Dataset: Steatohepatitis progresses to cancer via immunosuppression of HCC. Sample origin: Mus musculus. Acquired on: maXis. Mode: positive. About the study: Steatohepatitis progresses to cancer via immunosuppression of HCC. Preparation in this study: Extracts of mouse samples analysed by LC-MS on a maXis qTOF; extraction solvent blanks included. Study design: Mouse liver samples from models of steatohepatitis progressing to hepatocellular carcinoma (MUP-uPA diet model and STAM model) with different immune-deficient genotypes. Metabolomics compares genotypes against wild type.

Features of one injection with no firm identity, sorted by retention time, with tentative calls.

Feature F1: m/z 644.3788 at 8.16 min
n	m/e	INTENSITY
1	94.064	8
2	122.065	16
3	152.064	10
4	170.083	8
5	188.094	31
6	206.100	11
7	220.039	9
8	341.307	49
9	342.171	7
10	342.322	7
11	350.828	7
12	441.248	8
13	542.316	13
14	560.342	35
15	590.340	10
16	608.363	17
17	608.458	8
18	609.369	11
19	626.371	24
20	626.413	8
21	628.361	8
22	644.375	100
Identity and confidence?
The ion is C29H59NO12P+. A better scan would help confirm this.

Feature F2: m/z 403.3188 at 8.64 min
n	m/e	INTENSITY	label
1	119.084	5
2	133.103	5
3	135.116	21
4	147.117	4	C11H15+
5	163.149	7	C12H19+
6	178.131	6
7	199.149	6	C15H19+
8	210.960	5
9	213.164	4	C16H21+
10	215.180	5	C16H23+
11	235.174	4
12	239.176	5
13	241.198	4
14	242.993	4
15	249.194	5
16	291.164	4
17	339.227	9
18	339.265	6
19	360.940	5
20	385.309	100	C26H41O2+
21	386.314	14
22	403.316	5
Best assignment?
Best ion formula, uncertain: C26H43O3+. (p = 0.55)

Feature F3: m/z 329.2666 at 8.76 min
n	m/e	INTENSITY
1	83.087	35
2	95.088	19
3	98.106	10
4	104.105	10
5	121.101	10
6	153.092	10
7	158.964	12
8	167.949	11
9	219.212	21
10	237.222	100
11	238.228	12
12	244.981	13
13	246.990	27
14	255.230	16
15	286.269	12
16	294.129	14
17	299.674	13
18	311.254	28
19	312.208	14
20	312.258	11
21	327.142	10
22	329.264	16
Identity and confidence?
The ion is C19H37O4+. A better scan would help confirm this.

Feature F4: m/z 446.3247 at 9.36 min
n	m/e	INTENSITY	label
1	84.092	3
2	90.980	4
3	123.045	10
4	136.075	44	C8H10NO+
5	147.045	7
6	165.054	28	C9H9O3+
7	182.081	100	C9H12NO3+
8	183.075	4
9	242.125	5
10	267.064	4
11	331.226	4	C21H31O3+
12	335.172	4
13	377.258	9
14	391.298	3
15	397.341	3
16	400.330	3
17	411.199	3
18	443.337	6
19	444.233	3
20	444.294	5
21	444.338	8
22	446.327	55	precursor
Annotation?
The ion is C27H44NO4+. Class: Carboxylic acids and derivatives. A better scan would help confirm this. (p = 0.97)

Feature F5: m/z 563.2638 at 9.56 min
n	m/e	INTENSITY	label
1	231.139	2
2	232.071	1
3	233.071	1	C15H9N2O+
4	331.208	1
5	350.259	5
6	401.788	2
7	416.210	1
8	431.217	4
9	431.250	2	C31H31N2+
10	432.234	2	C31H30NO+
11	444.231	2
12	445.236	3
13	446.236	3	C31H30N2O+•
14	477.234	1
15	489.230	4	C31H29N4O2+
16	492.251	1
17	504.252	14
18	505.253	3
19	515.409	2
20	517.251	1
21	560.410	4
22	563.266	100	precursor
Identity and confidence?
Best ion formula, uncertain: C34H35N4O4+. Class: Tetrapyrroles and derivatives. (p = 0.66).
Possible structures for C34H34N4O4 [M+H]+ (probability): C=CC1=C(C)c2cc3[nH]c(cc4nc(cc5[nH]c(cc1n2)c(C)c5CCC(=O)O)C(CCOC=O)=C4C)c(C)c3C=C, p=0.07; C=Cc1c(C)c2cc3[nH]c(cc4nc(cc5nc(cc1[nH]2)C(C)=C5CCC(=O)O)C(CCOC=O)=C4C)c(C)c3C=C, p=0.04; something else, p=0.89

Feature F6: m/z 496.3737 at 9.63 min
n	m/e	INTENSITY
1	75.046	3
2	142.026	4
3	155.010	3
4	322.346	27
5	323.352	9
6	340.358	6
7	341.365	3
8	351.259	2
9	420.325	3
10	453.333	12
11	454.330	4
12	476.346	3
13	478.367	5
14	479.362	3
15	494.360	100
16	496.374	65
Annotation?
The ion is C25H55NO6P+.

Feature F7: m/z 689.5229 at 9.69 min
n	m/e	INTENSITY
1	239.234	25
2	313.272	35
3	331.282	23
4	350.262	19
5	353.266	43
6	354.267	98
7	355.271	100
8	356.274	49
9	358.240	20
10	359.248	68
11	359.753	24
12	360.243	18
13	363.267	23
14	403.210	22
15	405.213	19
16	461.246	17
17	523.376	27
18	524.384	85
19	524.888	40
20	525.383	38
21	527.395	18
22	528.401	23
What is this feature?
Best ion formula, uncertain: C37H74N2O7P+. This ion alone may not settle the call.

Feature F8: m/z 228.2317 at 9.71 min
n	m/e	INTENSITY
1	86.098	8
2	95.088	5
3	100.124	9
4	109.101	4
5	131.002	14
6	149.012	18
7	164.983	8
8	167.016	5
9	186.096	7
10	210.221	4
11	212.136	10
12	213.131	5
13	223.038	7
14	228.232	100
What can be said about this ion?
Best ion formula, uncertain: C14H30NO+. A better scan would help confirm this.

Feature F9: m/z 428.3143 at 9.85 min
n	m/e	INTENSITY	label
1	95.049	3
2	104.110	5
3	105.048	2
4	120.081	76	C8H10N+
5	121.084	4
6	124.044	2
7	149.137	3
8	161.031	3
9	166.087	100	C9H12NO2+
10	167.088	11
11	206.229	4
12	221.152	3
13	241.159	3
14	245.218	4
15	263.238	4	C18H31O+
16	271.120	2
17	322.346	3
18	324.280	7
19	368.246	3
20	383.261	3
21	426.182	4
22	428.312	27	precursor
Which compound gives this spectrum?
A weak lead: FA 18:2 amide of phenylalanine, C27H41NO3, [M+H]+. (p = 0.65)

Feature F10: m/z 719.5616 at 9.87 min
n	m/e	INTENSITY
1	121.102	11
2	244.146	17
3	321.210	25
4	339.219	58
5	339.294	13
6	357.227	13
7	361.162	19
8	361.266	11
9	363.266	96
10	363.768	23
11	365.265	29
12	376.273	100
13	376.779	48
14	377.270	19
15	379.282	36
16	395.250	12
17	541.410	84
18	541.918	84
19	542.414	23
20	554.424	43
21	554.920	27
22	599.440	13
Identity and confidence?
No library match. No formula scored well. By mass alone: 121.102 C9H13+.

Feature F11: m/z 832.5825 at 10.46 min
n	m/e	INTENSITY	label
1	83.087	4
2	86.100	11
3	119.081	5
4	146.983	10	C2H5NaO4P+
5	184.075	17	C12H10NO+
6	339.294	7
7	341.269	4	C20H37O4+
8	353.120	4
9	440.342	5
10	474.294	6	C22H46NNaO6P+
11	482.235	4
12	532.771	4
13	574.054	4
14	627.542	16
15	649.518	43
16	650.528	22
17	651.536	4	C43H71O4+
18	773.519	24
19	774.518	15	C43H76NaO8P+•
20	775.523	7
21	828.305	5
22	832.584	100	precursor
Which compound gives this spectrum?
Probably PC 38:4, C46H84NO8P, as [M+Na]+. (p = 0.74)

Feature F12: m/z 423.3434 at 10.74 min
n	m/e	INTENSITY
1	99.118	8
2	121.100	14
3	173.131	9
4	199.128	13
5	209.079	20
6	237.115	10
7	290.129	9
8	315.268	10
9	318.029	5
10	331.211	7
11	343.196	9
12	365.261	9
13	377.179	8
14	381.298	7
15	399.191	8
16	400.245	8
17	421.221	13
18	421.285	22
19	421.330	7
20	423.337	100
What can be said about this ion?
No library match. No formula scored well. Neutral losses: C3H6 to 381.298. By mass alone: 121.100 C9H13+.

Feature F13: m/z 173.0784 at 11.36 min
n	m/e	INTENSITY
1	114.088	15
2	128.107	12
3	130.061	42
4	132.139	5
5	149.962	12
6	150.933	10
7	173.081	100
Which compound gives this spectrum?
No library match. No formula scored well.

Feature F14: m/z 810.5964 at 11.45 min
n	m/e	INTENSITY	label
1	86.098	2
2	124.999	4
3	146.981	7
4	184.073	100	C5H15NO4P+
5	185.077	6
6	186.079	2
7	625.512	2
8	628.533	3
9	808.589	13
10	810.601	52	precursor
Which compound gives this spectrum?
C46H85NO8P+; most likely C46H84NO8P as [M+H]+. No structure assigned. Class: Glycerophospholipids. A better scan would help confirm this. (p = 0.91)

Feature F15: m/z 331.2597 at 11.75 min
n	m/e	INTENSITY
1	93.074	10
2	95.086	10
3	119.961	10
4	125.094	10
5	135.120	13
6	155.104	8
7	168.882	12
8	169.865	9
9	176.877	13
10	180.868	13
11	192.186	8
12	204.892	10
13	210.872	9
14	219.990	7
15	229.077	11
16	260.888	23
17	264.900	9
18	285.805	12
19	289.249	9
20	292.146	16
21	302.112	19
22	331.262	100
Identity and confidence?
Best ion formula, uncertain: C20H36NaO2+. Some main peaks are unassigned, so the spectrum may be mixed.

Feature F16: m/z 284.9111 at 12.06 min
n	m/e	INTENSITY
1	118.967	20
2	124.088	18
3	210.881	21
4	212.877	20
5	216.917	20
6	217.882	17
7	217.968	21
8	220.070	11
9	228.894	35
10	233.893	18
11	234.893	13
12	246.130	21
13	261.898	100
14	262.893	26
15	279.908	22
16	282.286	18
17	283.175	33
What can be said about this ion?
Reads as inorganic or metal-containing ion. (p = 0.65)

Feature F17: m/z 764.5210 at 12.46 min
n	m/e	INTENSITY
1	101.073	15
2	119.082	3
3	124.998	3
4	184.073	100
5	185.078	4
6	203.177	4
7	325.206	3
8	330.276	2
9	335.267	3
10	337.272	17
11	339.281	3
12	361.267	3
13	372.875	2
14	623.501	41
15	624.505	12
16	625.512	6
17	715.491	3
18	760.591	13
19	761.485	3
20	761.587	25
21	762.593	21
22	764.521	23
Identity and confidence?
The ion is C43H75NO8P+.

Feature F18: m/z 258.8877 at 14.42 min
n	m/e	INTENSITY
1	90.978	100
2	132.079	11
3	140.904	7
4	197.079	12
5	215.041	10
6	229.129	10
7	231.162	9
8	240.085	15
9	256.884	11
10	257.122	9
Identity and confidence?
Reads as inorganic or metal-containing ion. A better scan would help confirm this. (p = 0.62)

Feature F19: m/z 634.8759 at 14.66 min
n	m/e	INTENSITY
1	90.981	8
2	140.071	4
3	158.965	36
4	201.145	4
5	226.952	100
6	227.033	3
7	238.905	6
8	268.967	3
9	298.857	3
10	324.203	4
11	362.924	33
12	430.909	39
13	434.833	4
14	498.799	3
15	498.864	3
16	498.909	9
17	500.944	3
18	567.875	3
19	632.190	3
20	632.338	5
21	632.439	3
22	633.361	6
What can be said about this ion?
Reads as inorganic or metal-containing ion. (p = 0.80)

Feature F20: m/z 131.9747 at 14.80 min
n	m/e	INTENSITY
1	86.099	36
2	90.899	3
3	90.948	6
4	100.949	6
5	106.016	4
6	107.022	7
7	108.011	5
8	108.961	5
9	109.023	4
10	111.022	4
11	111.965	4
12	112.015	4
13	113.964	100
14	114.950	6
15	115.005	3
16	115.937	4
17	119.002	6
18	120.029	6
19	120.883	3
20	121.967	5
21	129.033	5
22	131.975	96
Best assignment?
Reads as inorganic or metal-containing ion. (p = 0.80)

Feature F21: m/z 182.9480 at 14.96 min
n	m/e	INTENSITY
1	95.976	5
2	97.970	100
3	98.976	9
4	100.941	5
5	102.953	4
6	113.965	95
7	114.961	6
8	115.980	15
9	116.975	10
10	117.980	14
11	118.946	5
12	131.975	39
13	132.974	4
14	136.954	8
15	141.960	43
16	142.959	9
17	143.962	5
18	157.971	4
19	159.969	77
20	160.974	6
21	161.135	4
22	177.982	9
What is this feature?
Reads as inorganic or metal-containing ion. (p = 0.80)
